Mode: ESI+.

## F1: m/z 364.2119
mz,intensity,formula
332.150,5,
332.184,40,C19H26NO4+
333.145,7,
346.129,7,
347.122,6,
347.159,11,
364.210,999,C20H30NO5+ (precursor)
Identity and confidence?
Best ion formula, uncertain: C20H30NO5+. It comes off at 3.1 min.

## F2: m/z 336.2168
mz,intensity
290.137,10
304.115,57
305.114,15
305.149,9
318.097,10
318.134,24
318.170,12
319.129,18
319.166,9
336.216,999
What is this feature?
Best ion formula, uncertain: C19H30NO4+. This ion alone may not settle the call. It comes off at 3.3 min.

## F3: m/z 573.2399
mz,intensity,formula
84.044,117,C4H6NO+
144.065,999,C6H10NO3+
150.054,89,C8H8NO2+
182.081,551,C9H12NO3+
210.075,299,C10H12NO4+
227.102,187,C10H15N2O4+
269.112,401,C12H17N2O5+
287.122,139,C12H19N2O6+
370.156,95,
555.200,115,
Best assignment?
Best ion formula, uncertain: C24H37N4O12+. Likely class: Carboxylic acids and derivatives. A better scan would help confirm this. It comes off at 3.9 min.

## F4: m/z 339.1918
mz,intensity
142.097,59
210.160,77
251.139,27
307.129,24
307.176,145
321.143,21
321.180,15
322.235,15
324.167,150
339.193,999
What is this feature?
Tentative formulas, best first: C17H27N2O5+ 0.78. If right, neutral C17H26N2O5, [M+H]+. If C17H27N2O5+: assigned ions: 321.180 C17H25N2O4+, 251.139 C13H19N2O3+. It comes off at 3.5 min.

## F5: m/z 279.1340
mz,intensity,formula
147.091,769,C9H11N2+
219.114,31,
229.097,27,
235.144,23,
247.107,91,C13H15N2O3+
261.123,129,C14H17N2O3+
262.106,25,
279.134,999,C14H19N2O4+ (precursor)
Best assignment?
Likely alpha-ribazole, Cc1cc2ncn(C3OC(CO)C(O)C3O)c2cc1C (C14H18N2O4, [M+H]+). Likely class: Nucleoside and nucleotide analogues. It comes off at 2.7 min.
Chance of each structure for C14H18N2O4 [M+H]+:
- alpha-ribazole, Cc1cc2ncn(C3OC(CO)C(O)C3O)c2cc1C: 0.80
- other: 0.20

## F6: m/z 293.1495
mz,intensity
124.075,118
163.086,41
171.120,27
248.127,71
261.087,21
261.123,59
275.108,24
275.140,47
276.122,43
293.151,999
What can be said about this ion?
Precursor loses NH3 to 276.122, CH4O to 261.123, CH3NO to 248.127. Tentative formulas, best first: C15H21N2O4+ 0.96. If right, neutral C15H20N2O4, [M+H]+. If C15H21N2O4+: main product ions: 276.122 C15H18NO4+, 261.123 C14H17N2O3+, 248.127 C14H18NO3+, 163.086 C9H11N2O+, 124.075 C7H10NO+. It comes off at 3.5 min.

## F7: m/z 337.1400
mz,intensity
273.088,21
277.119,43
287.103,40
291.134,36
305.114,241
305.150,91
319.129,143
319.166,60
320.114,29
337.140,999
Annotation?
Best ion formula, uncertain: C16H21N2O6+. A better scan would help confirm this. It comes off at 3.1 min.

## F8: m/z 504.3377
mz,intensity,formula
89.059,844,C4H9O2+
107.070,135,C4H11O3+
133.085,999,C6H13O3+
177.112,217,C8H17O4+
426.161,138,
444.173,163,
458.188,132,
472.166,303,
486.186,411,
487.170,147,
Which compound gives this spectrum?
Ion C22H50NO11+, likely [M+NH4]+ of C22H46O11; structure open. Likely class: Organooxygen compounds. A better scan would help confirm this. It comes off at 3.7 min.
Chance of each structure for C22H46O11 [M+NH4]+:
- CCOCCOCCOCCOCCOCCOCCOCCOCCOCCOCCO: 0.07
- OCCOCCOCCOCCOCCCCOCCOCCOCCOCCOCCO: 0.05
- other: 0.88

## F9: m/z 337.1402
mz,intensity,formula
263.104,29,
277.117,73,C14H17N2O4+
287.101,42,C15H15N2O4+
291.135,56,
305.112,265,C15H17N2O5+
305.148,128,
319.128,252,C16H19N2O5+
319.164,95,
320.112,40,C16H18NO6+
337.138,999,C16H21N2O6+ (precursor)
Which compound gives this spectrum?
Best ion formula, uncertain: C16H21N2O6+. It comes off at 3.1 min.

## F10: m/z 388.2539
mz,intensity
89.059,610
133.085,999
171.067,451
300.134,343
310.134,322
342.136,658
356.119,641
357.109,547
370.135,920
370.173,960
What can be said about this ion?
Likely Octaethylene glycol, OCCOCCOCCOCCOCCOCCOCCOCCO (C16H34O9, [M+NH4]+). It comes off at 3.2 min.

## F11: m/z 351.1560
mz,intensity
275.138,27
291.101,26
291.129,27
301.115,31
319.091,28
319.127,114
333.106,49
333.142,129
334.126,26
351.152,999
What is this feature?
Best ion formula, uncertain: C17H23N2O6+. It comes off at 2.9 min.

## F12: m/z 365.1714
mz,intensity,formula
289.156,8,
291.133,11,C15H19N2O4+
305.113,6,
305.150,12,
315.135,8,
333.108,16,
333.143,71,C17H21N2O5+
347.121,11,
347.159,99,C18H23N2O5+
365.171,999,C18H25N2O6+ (precursor)
What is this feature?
Ion C18H25N2O6+, likely [M+H]+ of C18H24N2O6; structure open. It comes off at 3.4 min.

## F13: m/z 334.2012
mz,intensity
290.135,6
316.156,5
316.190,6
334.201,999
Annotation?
Ion C19H28NO4+, likely [M+H]+ of C19H27NO4; structure open. It comes off at 3.0 min.

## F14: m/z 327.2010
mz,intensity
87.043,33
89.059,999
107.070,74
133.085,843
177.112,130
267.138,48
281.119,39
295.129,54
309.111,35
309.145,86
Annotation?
Tentative formulas, best first: C14H31O8+ 0.84. If right, neutral C14H30O8, [M+H]+. If C14H31O8+: fragments: 177.112 C8H17O4+, 133.085 C6H13O3+, 107.070 C4H11O3+, 89.059 C4H9O2+. It comes off at 3.0 min.

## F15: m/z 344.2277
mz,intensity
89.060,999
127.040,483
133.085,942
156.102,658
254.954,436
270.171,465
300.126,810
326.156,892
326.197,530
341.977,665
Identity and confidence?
Best ion formula, uncertain: C14H34NO8+. It comes off at 3.0 min.

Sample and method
Source given for the study: environmental samples
Instrument: LTQ Orbitrap Elite
Method: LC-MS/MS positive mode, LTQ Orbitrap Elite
Setting: pier ocean water
Latitude and longitude as deposited: 32.87 N, 117.26 W
Extract: PPL solid-phase extraction
Material: seawater or river water
Study: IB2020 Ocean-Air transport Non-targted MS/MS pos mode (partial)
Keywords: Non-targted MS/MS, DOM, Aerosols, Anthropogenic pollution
